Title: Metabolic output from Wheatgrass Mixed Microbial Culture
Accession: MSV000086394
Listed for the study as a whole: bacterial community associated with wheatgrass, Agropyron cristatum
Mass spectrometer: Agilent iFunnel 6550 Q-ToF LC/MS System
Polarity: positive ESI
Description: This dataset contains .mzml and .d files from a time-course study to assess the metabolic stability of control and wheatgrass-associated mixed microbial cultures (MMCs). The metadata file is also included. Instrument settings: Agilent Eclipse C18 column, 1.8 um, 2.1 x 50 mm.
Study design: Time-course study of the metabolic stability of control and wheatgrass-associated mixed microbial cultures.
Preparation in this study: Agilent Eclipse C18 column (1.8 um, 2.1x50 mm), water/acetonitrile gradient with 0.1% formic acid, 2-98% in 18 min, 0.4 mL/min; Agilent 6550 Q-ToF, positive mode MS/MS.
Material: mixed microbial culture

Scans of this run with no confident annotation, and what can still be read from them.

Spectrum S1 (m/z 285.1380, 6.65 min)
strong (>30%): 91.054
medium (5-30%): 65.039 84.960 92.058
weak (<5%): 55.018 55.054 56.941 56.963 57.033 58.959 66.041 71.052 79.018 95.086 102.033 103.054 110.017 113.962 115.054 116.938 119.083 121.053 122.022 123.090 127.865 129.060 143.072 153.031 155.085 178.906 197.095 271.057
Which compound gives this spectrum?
Likely formula C20H16N2 ([M+H]+, ion C20H17N2+). Estimated probability 0.70.
Fragment ions: m/z 102.033 C7H4N+; m/z 91.054 C7H7+; m/z 65.039 C5H5+
Chance of each structure for C20H16N2 [M+H]+: 1-benzyl-2-phenylbenzimidazole, c1ccc(Cn2c(-c3ccccc3)nc3ccccc32)cc1 (0.19); N-benzylacridin-9-amine, c1ccc(CNc2c3ccccc3nc3ccccc23)cc1 (0.04); something else (0.77)

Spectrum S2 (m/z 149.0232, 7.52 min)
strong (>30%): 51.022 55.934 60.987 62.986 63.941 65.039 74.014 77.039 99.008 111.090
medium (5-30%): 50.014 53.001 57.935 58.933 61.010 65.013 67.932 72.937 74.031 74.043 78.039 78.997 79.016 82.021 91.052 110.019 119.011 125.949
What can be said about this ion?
Tentative composition C8H5O3+. Much of the strong signal is not assigned to this ion.

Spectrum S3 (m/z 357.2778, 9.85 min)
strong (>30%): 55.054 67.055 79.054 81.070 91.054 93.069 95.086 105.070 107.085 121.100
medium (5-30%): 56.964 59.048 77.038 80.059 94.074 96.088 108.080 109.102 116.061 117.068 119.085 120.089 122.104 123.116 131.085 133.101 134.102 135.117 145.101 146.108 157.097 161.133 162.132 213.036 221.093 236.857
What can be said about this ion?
Tentative composition C24H37O2+. Estimated probability 0.56.
Fragment ions: m/z 161.133 C12H17+; m/z 145.101 C11H13+; m/z 135.117 C10H15+; m/z 133.101 C10H13+; m/z 131.085 C10H11+; m/z 123.116 C9H15+; m/z 121.100 C9H13+; m/z 119.085 C9H11+; m/z 107.085 C8H11+; m/z 105.070 C8H9+; m/z 93.069 C7H9+; m/z 91.054 C7H7+; m/z 81.070 C6H9+; m/z 79.054 C6H7+; m/z 77.038 C6H5+; m/z 67.055 C5H7+; m/z 59.048 C3H7O+; m/z 55.054 C4H7+

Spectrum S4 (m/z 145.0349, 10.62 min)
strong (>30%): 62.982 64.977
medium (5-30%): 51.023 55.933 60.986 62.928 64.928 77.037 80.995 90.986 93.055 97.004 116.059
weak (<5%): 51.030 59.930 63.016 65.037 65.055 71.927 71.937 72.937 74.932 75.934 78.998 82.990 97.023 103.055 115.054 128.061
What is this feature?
No confident formula. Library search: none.

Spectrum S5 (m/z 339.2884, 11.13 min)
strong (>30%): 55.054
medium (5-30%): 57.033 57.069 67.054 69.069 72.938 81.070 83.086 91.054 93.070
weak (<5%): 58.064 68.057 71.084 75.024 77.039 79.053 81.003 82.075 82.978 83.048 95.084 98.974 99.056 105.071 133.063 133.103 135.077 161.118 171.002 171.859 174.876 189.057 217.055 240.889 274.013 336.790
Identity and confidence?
Likely formula C21H38O3 ([M+H]+, ion C21H39O3+). Estimated probability 0.77.
Fragment ions: m/z 93.070 C7H9+; m/z 91.054 C7H7+; m/z 83.086 C6H11+; m/z 83.048 C5H7O+; m/z 81.070 C6H9+; m/z 69.069 C5H9+; m/z 67.054 C5H7+; m/z 57.069 C4H9+; m/z 57.033 C3H5O+; m/z 55.054 C4H7+
Chance of each structure for C21H38O3 [M+H]+: Glycidyl oleate, CCCCCCCCC=CCCCCCCCC(=O)OCC1CO1 (0.39); something else (0.61)

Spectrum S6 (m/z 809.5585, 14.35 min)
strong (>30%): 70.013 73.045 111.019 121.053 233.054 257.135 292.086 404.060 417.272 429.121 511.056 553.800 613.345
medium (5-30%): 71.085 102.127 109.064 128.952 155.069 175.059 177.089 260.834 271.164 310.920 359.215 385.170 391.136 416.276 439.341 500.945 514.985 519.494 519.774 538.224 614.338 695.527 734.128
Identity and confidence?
By mass alone: 111.019 C4H3N2O2+, 102.127 C6H16N+, 71.085 C5H11+. No confident formula. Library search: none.

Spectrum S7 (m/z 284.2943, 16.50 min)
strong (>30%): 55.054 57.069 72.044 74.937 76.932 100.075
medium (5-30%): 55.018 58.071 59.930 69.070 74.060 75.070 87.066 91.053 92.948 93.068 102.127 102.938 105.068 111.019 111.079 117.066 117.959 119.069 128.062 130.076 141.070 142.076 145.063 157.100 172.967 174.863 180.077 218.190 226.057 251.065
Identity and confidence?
Tentative composition C18H38NO+. Estimated probability 0.86.
Fragment ions: m/z 111.079 C7H11O+; m/z 102.127 C6H16N+; m/z 100.075 C5H10NO+; m/z 74.060 C3H8NO+; m/z 72.044 C3H6NO+; m/z 69.070 C5H9+; m/z 57.069 C4H9+; m/z 55.054 C4H7+; m/z 55.018 C3H3O+

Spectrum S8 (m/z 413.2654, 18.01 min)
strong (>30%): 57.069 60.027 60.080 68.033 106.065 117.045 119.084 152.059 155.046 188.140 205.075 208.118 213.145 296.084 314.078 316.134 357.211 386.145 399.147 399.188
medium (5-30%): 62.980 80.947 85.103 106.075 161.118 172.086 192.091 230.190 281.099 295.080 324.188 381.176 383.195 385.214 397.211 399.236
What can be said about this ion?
Tentative composition C24H38NaO4+. A better scan would help confirm this. Much of the strong signal is not assigned to this ion.

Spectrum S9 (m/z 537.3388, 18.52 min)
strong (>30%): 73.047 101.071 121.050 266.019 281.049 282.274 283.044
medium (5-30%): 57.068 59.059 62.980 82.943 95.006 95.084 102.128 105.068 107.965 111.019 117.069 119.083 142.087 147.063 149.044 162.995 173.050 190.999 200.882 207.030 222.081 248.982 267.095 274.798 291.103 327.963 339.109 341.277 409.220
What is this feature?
By mass alone: 117.069 C9H9+, 102.128 C6H16N+, 101.071 C4H9N2O+. No confident formula. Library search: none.

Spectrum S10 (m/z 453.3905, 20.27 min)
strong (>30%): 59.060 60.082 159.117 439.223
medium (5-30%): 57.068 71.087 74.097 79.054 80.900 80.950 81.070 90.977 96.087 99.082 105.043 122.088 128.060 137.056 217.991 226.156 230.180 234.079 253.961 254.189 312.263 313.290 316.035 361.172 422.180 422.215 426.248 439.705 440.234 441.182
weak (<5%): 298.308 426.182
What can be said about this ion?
By mass alone: 159.117 C12H15+, 81.070 C6H9+, 79.054 C6H7+, 74.097 C4H12N+, 59.060 C2H7N2+. No confident formula. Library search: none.
